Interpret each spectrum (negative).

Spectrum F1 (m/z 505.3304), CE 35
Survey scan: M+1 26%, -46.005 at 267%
71.903 1
133.960 1
174.955 1
244.117 1
252.312 1
266.715 1
384.965 1
403.263 1
413.998 1
420.403 1
459.325 100 C32H43O2- loss of CH2O2
ID: Tentative composition C33H45O4-. This scan alone may not settle the call. tR 245 s.

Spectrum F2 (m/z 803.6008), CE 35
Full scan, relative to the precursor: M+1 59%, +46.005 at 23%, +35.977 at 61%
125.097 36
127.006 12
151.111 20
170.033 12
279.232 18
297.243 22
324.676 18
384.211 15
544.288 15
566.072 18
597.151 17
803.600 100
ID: Tentative composition C48H83O9-. This ion alone may not settle the call. tR 245 s.

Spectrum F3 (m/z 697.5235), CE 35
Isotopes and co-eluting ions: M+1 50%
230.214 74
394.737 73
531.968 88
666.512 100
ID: Likely inorganic or metal-containing ion. tR 246 s.

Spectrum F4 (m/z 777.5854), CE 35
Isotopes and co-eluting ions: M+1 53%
97.065 2 C6H9O-
112.984 1
118.901 1
125.096 37 C8H13O-
187.096 19 C9H15O4-
215.972 1
243.123 4 C12H19O5-
253.216 12 C16H29O2-
261.132 7 C12H21O6-
269.211 10 C16H29O3-
279.231 2 C18H31O2-
281.247 13 C18H33O2-
287.046 1
297.242 20 C18H33O3-
333.093 2
497.346 10 C28H49O7-
513.341 7 C28H49O8-
525.377 9 C30H53O7-
541.372 13 C30H53O8-
777.586 100 precursor
ID: Tentative composition C46H81O9-. tR 246 s.

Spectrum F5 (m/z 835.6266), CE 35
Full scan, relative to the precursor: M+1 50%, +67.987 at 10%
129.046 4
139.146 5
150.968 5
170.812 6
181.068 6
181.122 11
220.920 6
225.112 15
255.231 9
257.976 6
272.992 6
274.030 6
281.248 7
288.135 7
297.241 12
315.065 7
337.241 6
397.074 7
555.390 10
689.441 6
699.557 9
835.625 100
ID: Composition C49H87O10-; not identified further. This scan alone may not settle the call. tR 246 s.

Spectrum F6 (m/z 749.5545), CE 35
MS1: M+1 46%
87.059 4
97.065 11 C6H9O-
113.024 9 C5H5O3-
125.096 28 C8H13O-
126.132 4
139.159 6
179.189 6
187.097 16 C9H15O4-
227.200 8 C14H27O2-
255.232 9 C16H31O2-
265.777 6
267.195 7 C16H27O3-
286.988 6
295.226 13 C18H31O3-
322.997 7
471.332 9
499.365 9
542.010 7
592.591 8
749.554 100 precursor
ID: Tentative composition C44H77O9-. tR 246 s.

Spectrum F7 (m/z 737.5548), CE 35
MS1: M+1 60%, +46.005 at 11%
91.916 5
111.081 25 C7H11O-
133.103 8
191.032 10
194.822 9
233.243 8
247.117 10 C11H19O6-
255.232 36 C16H31O2-
269.210 24 C16H29O3-
309.736 9
499.325 12 C27H47O8-
737.555 100 precursor
ID: Tentative composition C43H77O9-. tR 246 s.

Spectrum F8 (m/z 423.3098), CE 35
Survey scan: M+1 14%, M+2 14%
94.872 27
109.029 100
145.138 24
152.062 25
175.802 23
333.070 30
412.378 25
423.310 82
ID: Tentative composition C25H43O5-. This scan alone may not settle the call. tR 247 s.

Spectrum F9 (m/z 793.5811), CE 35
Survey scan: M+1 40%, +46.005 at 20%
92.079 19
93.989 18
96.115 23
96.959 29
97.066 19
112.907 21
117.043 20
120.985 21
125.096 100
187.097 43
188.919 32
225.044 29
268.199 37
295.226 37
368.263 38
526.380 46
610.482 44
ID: Composition C46H81O10-; not identified further. This scan alone may not settle the call. Much of the strong signal is not assigned to this ion. tR 247 s.

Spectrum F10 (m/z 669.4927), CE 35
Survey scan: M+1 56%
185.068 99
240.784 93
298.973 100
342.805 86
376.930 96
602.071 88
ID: Tentative composition C38H69O9-. This scan alone may not settle the call. Much of the strong signal is not assigned to this ion. tR 247 s.

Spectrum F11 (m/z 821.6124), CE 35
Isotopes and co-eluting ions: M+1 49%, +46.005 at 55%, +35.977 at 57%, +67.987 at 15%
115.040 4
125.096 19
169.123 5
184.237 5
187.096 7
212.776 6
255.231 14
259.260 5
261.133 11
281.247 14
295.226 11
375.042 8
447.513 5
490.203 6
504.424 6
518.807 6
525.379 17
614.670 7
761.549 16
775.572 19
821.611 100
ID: Composition C48H85O10-; not identified further. This scan alone may not settle the call. tR 247 s.

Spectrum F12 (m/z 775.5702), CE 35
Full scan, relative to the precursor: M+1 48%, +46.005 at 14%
92.889 5
97.065 9 C6H9O-
104.122 7
111.840 7
125.096 48 C8H13O-
125.101 7
129.163 8
133.908 7
187.096 21 C9H15O4-
212.271 10
240.977 8
253.216 24 C16H29O2-
261.133 13 C12H21O6-
267.196 12 C16H27O3-
271.974 8
281.247 13 C18H33O2-
295.227 34 C18H31O3-
497.346 32 C28H49O7-
511.329 15
539.359 10
775.569 100 precursor
ID: Tentative composition C46H79O9-. tR 247 s.

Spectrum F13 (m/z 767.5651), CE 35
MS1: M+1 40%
110.973 13
123.164 15
123.889 16
125.096 95 C8H13O-
150.973 18
185.953 23
187.096 72 C9H15O4-
205.857 18
255.232 100 C16H31O2-
261.132 36
267.195 76 C16H27O3-
359.108 23
417.941 24
499.362 58 C28H51O7-
511.327 52
ID: Tentative composition C44H79O10-. tR 248 s.

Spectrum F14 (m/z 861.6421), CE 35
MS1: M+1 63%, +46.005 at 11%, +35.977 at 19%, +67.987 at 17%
103.890 6
114.921 6
118.870 8
125.096 9 C8H13O-
137.873 8
181.122 17 C11H17O2-
225.112 13 C12H17O4-
243.122 13 C12H19O5-
255.720 11
281.247 20 C18H33O2-
282.228 11
283.262 13 C18H35O2-
306.691 11
336.686 10
338.150 10 C21H22O4-•
581.404 16 C33H57O8-
647.591 14
656.036 11
861.641 100 precursor
ID: Tentative composition C51H89O10-. tR 248 s.

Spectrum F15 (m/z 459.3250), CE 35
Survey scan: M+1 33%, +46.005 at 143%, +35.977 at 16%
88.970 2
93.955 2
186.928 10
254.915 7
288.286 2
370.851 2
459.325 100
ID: Tentative composition C32H43O2-. This ion alone may not settle the call. tR 248 s.

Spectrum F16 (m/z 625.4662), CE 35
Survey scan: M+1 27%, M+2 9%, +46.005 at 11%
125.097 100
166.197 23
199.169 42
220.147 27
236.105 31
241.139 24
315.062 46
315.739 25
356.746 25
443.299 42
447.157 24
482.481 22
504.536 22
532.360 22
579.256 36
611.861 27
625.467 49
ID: Tentative composition C36H65O8-. tR 249 s.

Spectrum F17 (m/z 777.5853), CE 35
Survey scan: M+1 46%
97.065 2 C6H9O-
116.955 1
123.080 2 C8H11O-
125.096 40 C8H13O-
187.096 21 C9H15O4-
243.122 6 C12H19O5-
253.216 18 C16H29O2-
255.231 2 C16H31O2-
261.133 11 C12H21O6-
261.283 1
269.210 7 C16H29O3-
279.231 2 C18H31O2-
281.247 7 C18H33O2-
297.242 31 C18H33O3-
358.831 1
497.346 14 C28H49O7-
513.341 5 C28H49O8-
523.773 2
525.378 6 C30H53O7-
541.372 19 C30H53O8-
712.800 1
777.585 100 precursor
ID: Tentative composition C46H81O9-. tR 249 s.

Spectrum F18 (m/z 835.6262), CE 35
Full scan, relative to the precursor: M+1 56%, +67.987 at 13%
99.008 4 C4H3O3-
125.096 4 C8H13O-
140.901 4
163.871 5
181.123 6 C11H17O2-
220.199 5
223.976 5
225.112 11 C12H17O4-
255.231 9 C16H31O2-
259.167 6
289.167 5
297.243 10 C18H33O3-
351.430 5
433.525 5
555.389 6 C31H55O8-
835.625 100 precursor
ID: Tentative composition C49H87O10-. tR 250 s.

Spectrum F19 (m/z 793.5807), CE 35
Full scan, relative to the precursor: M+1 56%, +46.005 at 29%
125.096 100 C8H13O-
131.087 15
157.172 15
187.097 83 C9H15O4-
234.743 17
237.901 15
253.229 19
255.232 21 C16H31O2-
261.134 24 C12H21O6-
267.195 62 C16H27O3-
281.247 58 C18H33O2-
295.226 28 C18H31O3-
303.196 19 C19H27O3-
412.333 20 C28H44O2-•
471.919 19
486.954 23
510.863 20
511.328 29
525.378 48 C30H53O7-
553.731 20
672.720 21
793.577 50 precursor
ID: Ion C46H81O10-, likely [M-H]- of C46H82O10; structure open. This scan alone may not settle the call. tR 250 s.

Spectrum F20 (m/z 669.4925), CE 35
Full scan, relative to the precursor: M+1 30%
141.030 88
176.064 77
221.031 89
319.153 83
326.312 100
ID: Tentative composition C38H69O9-. This scan alone may not settle the call. tR 251 s.

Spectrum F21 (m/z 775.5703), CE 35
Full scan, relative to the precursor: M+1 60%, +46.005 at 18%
125.096 35 C8H13O-
137.032 6
165.828 6
187.096 22 C9H15O4-
239.814 7
243.122 9 C12H19O5-
253.217 12 C16H29O2-
261.133 10 C12H21O6-
267.195 9 C16H27O3-
281.247 6 C18H33O2-
295.226 35 C18H31O3-
304.804 7
327.215 6
420.096 7
428.181 7
497.346 27 C28H49O7-
511.324 16 C28H47O8-
525.375 9
528.249 8
539.210 7
539.356 15 C30H51O8-
775.569 100 precursor
ID: Tentative composition C46H79O9-. tR 251 s.

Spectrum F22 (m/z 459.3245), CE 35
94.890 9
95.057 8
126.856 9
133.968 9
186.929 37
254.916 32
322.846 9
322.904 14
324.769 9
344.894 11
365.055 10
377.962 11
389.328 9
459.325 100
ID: Tentative composition C32H43O2-. This ion alone may not settle the call. Much of the strong signal is not assigned to this ion. The spectrum may be mixed. tR 251 s.

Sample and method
Source: Homo sapiens
Acquired on: Obitrap ID-X Tribrid
Time: 2-10 days (fresh, pre-placement)
Method: HILIC, negative ESI, metabolomics
Clinical group: deceased body donor
Decomposition stage: Fresh
Material: tibial bone
Title: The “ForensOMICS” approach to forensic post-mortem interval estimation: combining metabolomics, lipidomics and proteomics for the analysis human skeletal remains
